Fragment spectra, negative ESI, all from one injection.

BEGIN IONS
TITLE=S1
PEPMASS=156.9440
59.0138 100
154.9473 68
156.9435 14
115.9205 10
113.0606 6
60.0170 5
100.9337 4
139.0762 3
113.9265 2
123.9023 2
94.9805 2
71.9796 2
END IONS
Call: No confident formula. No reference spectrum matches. The spectrum may be mixed. Eluted at 34 s. CE 30.

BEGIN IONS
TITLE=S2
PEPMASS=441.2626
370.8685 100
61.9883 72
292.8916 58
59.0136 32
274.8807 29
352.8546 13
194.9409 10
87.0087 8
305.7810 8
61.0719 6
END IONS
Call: Small ions: 87.0087 C3H3O3-, 59.0136 C2H3O2-. No confident formula. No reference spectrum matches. Eluted at 39 s. CE 30.

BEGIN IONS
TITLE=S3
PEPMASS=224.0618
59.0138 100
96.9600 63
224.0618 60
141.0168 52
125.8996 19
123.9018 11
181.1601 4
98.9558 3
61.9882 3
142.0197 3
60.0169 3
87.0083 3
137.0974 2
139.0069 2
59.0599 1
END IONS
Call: Reads as multiply charged ion. This ion alone may not settle the call. Eluted at 40 s. CE 30.

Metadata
Source: Homo sapiens
Instrument: Thermo Q Exactive Orbitrap
Clinical group: healthy control
Treatment: placebo
Material: blood serum
This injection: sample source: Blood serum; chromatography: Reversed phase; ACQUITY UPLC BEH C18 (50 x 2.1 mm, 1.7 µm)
Study: Lipidomic alterations after a single session with ayahuasca in health and depression: a randomized placebo-controlled trial
Repository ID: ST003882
